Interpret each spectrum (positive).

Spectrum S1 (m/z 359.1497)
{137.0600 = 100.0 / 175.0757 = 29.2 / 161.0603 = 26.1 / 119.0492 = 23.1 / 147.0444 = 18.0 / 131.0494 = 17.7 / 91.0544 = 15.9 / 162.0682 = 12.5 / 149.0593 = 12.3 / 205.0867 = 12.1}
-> Tentatively COc1cc(C(O)C(CO)Oc2ccc(C=CCO)cc2OC)ccc1O (C20H24O7, [M+H-H2O]+). tR 259 s.
Candidates for C20H24O7 [M+H-H2O]+, with the chance of each: COc1cc(C(O)C(CO)Oc2ccc(C=CCO)cc2OC)ccc1O (58%) | other (42%)
Peak assignments: 91.0544 = C7H7+ | 119.0492 = C8H7O+ | 131.0494 = C9H7O+ | 137.0600 = C8H9O2+ | 147.0444 = C9H7O2+ | 149.0593 = C9H9O2+ | 161.0603 = C10H9O2+ | 162.0682 = C10H10O2+• | 175.0757 = C11H11O2+ | 205.0867 = C12H13O3+

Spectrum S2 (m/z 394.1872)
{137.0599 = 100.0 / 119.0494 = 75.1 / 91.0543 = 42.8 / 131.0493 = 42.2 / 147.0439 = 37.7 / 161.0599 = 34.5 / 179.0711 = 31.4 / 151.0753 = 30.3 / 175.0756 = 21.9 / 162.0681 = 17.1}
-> Tentatively COc1cc(C(O)C(CO)Oc2ccc(C=CCO)cc2OC)ccc1O or a related isomer (C20H24O7, [M+NH4]+). tR 259 s.
Candidates for C20H24O7 [M+NH4]+, with the chance of each: COc1cc(C(O)C(CO)Oc2ccc(C=CCO)cc2OC)ccc1O (40%) | COc1cc(C(O)CC(O)Oc2ccc(C=CCO)cc2OC)ccc1O (5%) | other (55%)
Peak assignments: 91.0543 = C7H7+ | 119.0494 = C8H7O+ | 131.0493 = C9H7O+ | 137.0599 = C8H9O2+ | 147.0439 = C9H7O2+ | 151.0753 = C9H11O2+ | 161.0599 = C10H9O2+ | 162.0681 = C10H10O2+• | 175.0756 = C11H11O2+ | 179.0711 = C10H11O3+

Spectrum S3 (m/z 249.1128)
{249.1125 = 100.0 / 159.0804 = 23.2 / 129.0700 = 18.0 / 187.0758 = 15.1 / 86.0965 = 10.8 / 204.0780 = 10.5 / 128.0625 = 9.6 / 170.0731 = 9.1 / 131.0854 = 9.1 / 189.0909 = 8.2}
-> Precursor loses C2H4O2 to 189.0909. By mass alone: 131.0854 C10H11+, 129.0700 C10H9+, 86.0965 C5H12N+. tR 263 s.

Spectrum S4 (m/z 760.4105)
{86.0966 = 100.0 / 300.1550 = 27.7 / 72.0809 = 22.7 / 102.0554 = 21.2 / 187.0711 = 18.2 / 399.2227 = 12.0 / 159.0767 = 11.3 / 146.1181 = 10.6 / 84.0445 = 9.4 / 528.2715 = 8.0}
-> By mass alone: 159.0767 C6H11N2O3+, 146.1181 C7H16NO2+, 102.0554 C4H8NO2+, 86.0966 C5H12N+, 84.0445 C4H6NO+, 72.0809 C4H10N+. tR 275 s.

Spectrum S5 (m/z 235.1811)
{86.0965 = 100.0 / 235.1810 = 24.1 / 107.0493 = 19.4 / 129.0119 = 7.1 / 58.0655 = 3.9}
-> Likely formula C14H22N2O ([M+H]+, ion C14H23N2O+). A better scan would help confirm this. tR 282 s.
Peak assignments: 86.0965 = C5H12N+ | 107.0493 = C7H7O+ | 235.1810 = C14H23N2O+ (precursor)

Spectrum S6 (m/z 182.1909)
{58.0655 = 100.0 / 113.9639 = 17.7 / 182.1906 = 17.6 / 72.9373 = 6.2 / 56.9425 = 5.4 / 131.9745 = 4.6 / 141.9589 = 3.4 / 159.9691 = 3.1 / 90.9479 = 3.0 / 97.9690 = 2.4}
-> Likely formula C12H23N ([M+H]+, ion C12H24N+). tR 289 s.
Peak assignments: 58.0655 = C3H8N+ | 182.1906 = C12H24N+ (precursor)

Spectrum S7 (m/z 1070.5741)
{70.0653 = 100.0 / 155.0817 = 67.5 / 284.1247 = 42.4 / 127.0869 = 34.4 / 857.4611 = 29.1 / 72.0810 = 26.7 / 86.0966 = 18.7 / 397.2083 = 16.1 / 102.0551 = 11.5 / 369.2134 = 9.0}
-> By mass alone: 155.0817 C7H11N2O2+, 127.0869 C6H11N2O+, 102.0551 C4H8NO2+, 86.0966 C5H12N+, 72.0810 C4H10N+, 70.0653 C4H8N+. tR 290 s.

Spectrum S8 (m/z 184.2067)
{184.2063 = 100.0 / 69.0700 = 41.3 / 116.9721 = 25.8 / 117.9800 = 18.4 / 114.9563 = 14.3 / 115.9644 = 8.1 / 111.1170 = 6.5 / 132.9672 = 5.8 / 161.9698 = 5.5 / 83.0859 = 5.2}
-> Tentative composition C12H26N+. tR 296 s.

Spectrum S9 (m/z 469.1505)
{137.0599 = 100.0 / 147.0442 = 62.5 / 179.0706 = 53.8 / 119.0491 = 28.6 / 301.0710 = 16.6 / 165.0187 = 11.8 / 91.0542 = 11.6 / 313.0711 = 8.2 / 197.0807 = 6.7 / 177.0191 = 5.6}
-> Likely formula C25H24O9 ([M+H]+, ion C25H25O9+). tR 301 s.
Peak assignments: 91.0542 = C7H7+ | 119.0491 = C8H7O+ | 137.0599 = C8H9O2+ | 147.0442 = C9H7O2+ | 165.0187 = C8H5O4+ | 177.0191 = C9H5O4+ | 179.0706 = C10H11O3+ | 197.0807 = C10H13O4+ | 301.0710 = C16H13O6+ | 313.0711 = C17H13O6+

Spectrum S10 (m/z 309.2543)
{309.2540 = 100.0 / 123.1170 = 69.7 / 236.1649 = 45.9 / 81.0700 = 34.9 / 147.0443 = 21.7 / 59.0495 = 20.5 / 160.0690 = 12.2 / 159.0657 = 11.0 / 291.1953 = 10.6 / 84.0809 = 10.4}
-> Tentative composition C18H33N2O2+. tR 304 s.
Peak assignments: 59.0495 = C3H7O+ | 81.0700 = C6H9+ | 84.0809 = C5H10N+ | 123.1170 = C9H15+ | 147.0443 = C9H7O2+ | 236.1649 = C14H22NO2+ | 309.2540 = C18H33N2O2+ (precursor)

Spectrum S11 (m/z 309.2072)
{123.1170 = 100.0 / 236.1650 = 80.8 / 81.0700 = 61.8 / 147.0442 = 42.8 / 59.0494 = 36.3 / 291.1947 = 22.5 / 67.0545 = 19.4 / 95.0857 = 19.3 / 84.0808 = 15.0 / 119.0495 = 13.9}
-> By mass alone: 123.1170 C9H15+, 95.0857 C7H11+, 84.0808 C5H10N+, 81.0700 C6H9+, 67.0545 C5H7+, 59.0494 C3H7O+. tR 304 s.

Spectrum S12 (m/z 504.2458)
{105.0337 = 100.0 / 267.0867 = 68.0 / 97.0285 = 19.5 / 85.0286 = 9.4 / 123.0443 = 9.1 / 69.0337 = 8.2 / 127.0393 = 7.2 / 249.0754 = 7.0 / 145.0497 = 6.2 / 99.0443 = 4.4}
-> Ranked ion formulas (unconfirmed): C23H38NO11+ 0.86. The first would be C23H34O11 as [M+NH4]+. Assuming C23H38NO11+: fragment formulas: 267.0867 C13H15O6+, 249.0754 C13H13O5+, 145.0497 C6H9O4+, 127.0393 C6H7O3+, 123.0443 C7H7O2+, 105.0337 C7H5O+, 99.0443 C5H7O2+, 97.0285 C5H5O2+, 85.0286 C4H5O2+, 69.0337 C4H5O+. tR 305 s.

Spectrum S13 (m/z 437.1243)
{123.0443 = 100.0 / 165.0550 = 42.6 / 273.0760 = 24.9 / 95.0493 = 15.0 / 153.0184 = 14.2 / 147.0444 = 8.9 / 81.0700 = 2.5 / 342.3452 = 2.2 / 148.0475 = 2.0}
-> Tentative composition C24H21O8+. tR 305 s.
Peak assignments: 95.0493 = C6H7O+ | 123.0443 = C7H7O2+ | 147.0444 = C9H7O2+ | 153.0184 = C7H5O4+ | 165.0550 = C9H9O3+ | 273.0760 = C15H13O5+

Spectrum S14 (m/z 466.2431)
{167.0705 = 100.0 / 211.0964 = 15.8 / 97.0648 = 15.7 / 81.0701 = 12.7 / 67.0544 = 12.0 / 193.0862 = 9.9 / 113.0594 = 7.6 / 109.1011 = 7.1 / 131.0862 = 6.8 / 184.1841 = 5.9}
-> Tentative composition C22H37NNaO8+. This ion alone may not settle the call. tR 307 s.
Peak assignments: 67.0544 = C5H7+ | 81.0701 = C6H9+ | 97.0648 = C6H9O+ | 109.1011 = C8H13+ | 113.0594 = C6H9O2+ | 131.0862 = C10H11+ | 167.0705 = C9H11O3+ | 193.0862 = C11H13O3+ | 211.0964 = C11H15O4+

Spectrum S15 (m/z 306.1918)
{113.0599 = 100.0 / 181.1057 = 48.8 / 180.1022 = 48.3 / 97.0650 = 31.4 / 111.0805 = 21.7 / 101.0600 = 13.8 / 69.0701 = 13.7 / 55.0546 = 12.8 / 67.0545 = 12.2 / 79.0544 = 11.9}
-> Tentative composition C14H28NO6+. tR 320 s.
Peak assignments: 55.0546 = C4H7+ | 67.0545 = C5H7+ | 69.0701 = C5H9+ | 79.0544 = C6H7+ | 97.0650 = C6H9O+ | 101.0600 = C5H9O2+ | 111.0805 = C7H11O+ | 113.0599 = C6H9O2+

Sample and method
Organism: Mus musculus
Instrument: Q Exactive
Study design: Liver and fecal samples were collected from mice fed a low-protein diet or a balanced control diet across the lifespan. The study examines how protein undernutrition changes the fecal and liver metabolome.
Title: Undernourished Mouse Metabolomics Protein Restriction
